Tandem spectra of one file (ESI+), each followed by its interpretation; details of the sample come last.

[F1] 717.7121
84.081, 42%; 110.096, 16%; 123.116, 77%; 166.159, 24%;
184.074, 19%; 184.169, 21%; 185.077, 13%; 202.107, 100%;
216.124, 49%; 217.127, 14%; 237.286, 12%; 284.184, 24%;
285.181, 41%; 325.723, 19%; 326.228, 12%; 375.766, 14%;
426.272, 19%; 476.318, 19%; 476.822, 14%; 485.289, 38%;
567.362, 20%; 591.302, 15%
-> Low-mass fragments fit 166.159 C11H20N+, 123.116 C9H15+, 110.096 C7H12N+, 84.081 C5H10N+. Possible markers: 84.081 (lysine or pipecolate immonium). Formula: undetermined. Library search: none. It comes off at 7.1 min. Energy setting: 30.

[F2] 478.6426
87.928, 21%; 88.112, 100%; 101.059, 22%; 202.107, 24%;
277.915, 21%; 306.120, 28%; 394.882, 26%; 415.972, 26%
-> Low-mass fragments fit 101.059 C5H9O2+, 88.112 C5H14N+. Formula: undetermined. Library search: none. The spectrum may be mixed. It comes off at 7.1 min. Energy setting: 30.

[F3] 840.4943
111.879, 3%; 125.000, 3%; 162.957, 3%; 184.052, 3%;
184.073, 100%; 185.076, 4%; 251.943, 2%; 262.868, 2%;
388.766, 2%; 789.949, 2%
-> Likely formula C46H76NO8P ([M+K]+, ion C46H76KNO8P+). Likely class: Glycerophospholipids. Another ion of the same compound would help confirm this. The spectrum may be mixed. It comes off at 7.1 min. Energy setting: 30.

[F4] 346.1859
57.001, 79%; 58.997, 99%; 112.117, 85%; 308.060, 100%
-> Ion formula probably C16H28NO7+. Another ion of the same compound would help confirm this. Some main peaks are unassigned, so the spectrum may be mixed. It comes off at 7.4 min. Energy setting: 30.

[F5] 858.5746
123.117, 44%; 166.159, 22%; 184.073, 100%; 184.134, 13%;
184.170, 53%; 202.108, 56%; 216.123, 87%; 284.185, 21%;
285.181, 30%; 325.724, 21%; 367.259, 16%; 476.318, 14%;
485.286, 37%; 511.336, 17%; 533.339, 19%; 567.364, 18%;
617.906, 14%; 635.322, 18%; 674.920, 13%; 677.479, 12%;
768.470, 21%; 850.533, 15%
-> Low-mass fragments fit 166.159 C11H20N+, 123.117 C9H15+. Formula: undetermined. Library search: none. It comes off at 6.1 min. Energy setting: 30.

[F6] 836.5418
138.920, 4%; 182.047, 4%; 184.073, 100% C5H15NO4P+; 414.143, 4%
-> Tentatively the lipid PS 40:6 (C46H78NO10P, [M+H]+). A better scan would help confirm this. It comes off at 7.1 min. Energy setting: 30.

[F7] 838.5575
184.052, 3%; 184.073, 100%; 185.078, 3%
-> Ion formula probably C44H82NNaO10P+. Likely class: Glycerophospholipids. Another ion of the same compound would help confirm this. It comes off at 6.4 min. Energy setting: 30.

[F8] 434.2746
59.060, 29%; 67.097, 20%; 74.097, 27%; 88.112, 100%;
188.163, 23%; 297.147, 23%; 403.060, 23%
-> Low-mass fragments fit 88.112 C5H14N+, 74.097 C4H12N+, 59.060 C2H7N2+. Formula: undetermined. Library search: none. The spectrum may be mixed. It comes off at 6.4 min. Energy setting: 30.

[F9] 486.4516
62.909, 2%; 69.070, 3%; 88.075, 41% C4H10NO+; 88.112, 4% C5H14N+;
106.086, 7% C4H12NO2+; 283.262, 17% C18H35O2+; 315.329, 3%; 344.315, 100% C20H42NO3+;
345.321, 7%; 375.208, 11%; 387.844, 3%; 431.271, 6%
-> Ion formula probably C29H60NO4+. It comes off at 6.4 min. Energy setting: 30.

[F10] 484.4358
59.060, 9%; 85.028, 64% C4H5O2+; 88.112, 11% C5H14N+; 94.916, 8%;
198.946, 7%; 285.017, 8%; 425.366, 11%; 484.436, 100% C29H58NO4+ precursor
-> Ion formula probably C29H58NO4+. A better scan would help confirm this. It comes off at 5.9 min. Energy setting: 30.

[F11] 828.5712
124.999, 3%; 184.073, 100% C5H15NO4P+; 185.077, 20%; 186.078, 5%
-> Ion formula probably C45H83NO10P+. The spectrum may be mixed. It comes off at 6.8 min. Energy setting: 30.

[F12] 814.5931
86.096, 6% C5H12N+; 104.928, 3%; 146.982, 6%; 184.073, 100% C5H15NO4P+;
185.077, 7%; 631.473, 4%
-> Ion formula probably C45H85NO9P+. Likely class: Glycerophospholipids. A better scan would help confirm this. It comes off at 7.4 min. Energy setting: 30.

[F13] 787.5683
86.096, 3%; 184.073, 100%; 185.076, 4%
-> Ion formula probably C43H81NO9P+. It comes off at 6.2 min. Energy setting: 30.

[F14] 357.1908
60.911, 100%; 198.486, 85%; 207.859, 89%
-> Ion formula probably C18H29O7+. Another ion of the same compound would help confirm this. Some main peaks are unassigned, so the spectrum may be mixed. It comes off at 6.6 min. Energy setting: 30.

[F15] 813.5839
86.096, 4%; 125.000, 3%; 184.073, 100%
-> Ion formula probably C45H83NO9P+. It comes off at 6.6 min. Energy setting: 30.

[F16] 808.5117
86.096, 4% C5H12N+; 184.073, 100% C5H15NO4P+; 625.481, 3%; 770.495, 3%
-> Likely formula C44H74NO10P ([M+H]+, ion C44H75NO10P+). Likely class: Glycerophospholipids. The spectrum may be mixed. It comes off at 6.0 min. Energy setting: 30.

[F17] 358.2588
88.112, 100% C5H14N+; 102.128, 62% C6H16N+; 132.911, 64%; 314.053, 53%
-> Ion formula probably C19H36NO5+. A better scan would help confirm this. The spectrum may be mixed. It comes off at 6.0 min. Energy setting: 30.

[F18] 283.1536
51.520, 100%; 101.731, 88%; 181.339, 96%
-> Ion formula probably C15H23O5+. Possibly formed in the source. Some main peaks are unassigned, so the spectrum may be mixed. It comes off at 6.6 min. Energy setting: 30.

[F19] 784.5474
86.097, 4% C5H12N+; 184.073, 73% C5H15NO4P+; 219.174, 100% C15H23O+; 220.176, 9%;
337.691, 3%; 644.494, 3%
-> Ion formula probably C43H79NO9P+. It comes off at 6.8 min. Energy setting: 30.

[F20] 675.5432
98.223, 11%; 184.073, 100% C5H15NO4P+; 340.320, 11% C21H42NO2+
-> Tentatively the lipid SM 32:1;O2 (C37H75N2O6P, [M+H]+). A better scan would help confirm this. It comes off at 7.6 min. Energy setting: 30.

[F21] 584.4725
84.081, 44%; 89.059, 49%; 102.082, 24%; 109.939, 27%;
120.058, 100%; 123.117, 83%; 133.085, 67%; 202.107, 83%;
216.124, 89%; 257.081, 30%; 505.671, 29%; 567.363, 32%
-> Low-mass fragments fit 133.085 C6H13O3+, 89.059 C4H9O2+, 84.081 C5H10N+. Possible markers: 133.085 (polyethylene glycol unit), 89.059 (polyethylene glycol unit), 84.081 (lysine or pipecolate immonium). Formula: undetermined. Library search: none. It comes off at 6.6 min. Energy setting: 30.

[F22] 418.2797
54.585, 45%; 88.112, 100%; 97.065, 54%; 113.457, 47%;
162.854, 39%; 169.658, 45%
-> Ion formula probably C21H40NO7+. Some main peaks are unassigned, so the spectrum may be mixed. The spectrum may be mixed. It comes off at 6.4 min. Energy setting: 30.

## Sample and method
Instrument: Thermo Orbitrap ID-X Tribrid
Run type: pooled QC
Method: positive mode lipidomics, C18
Sample: chromatography: Reversed phase; Thermo Accucore Vanquish C18+ UHPLC (100 x 2.1mm, 1.5um); material: Worms
Study: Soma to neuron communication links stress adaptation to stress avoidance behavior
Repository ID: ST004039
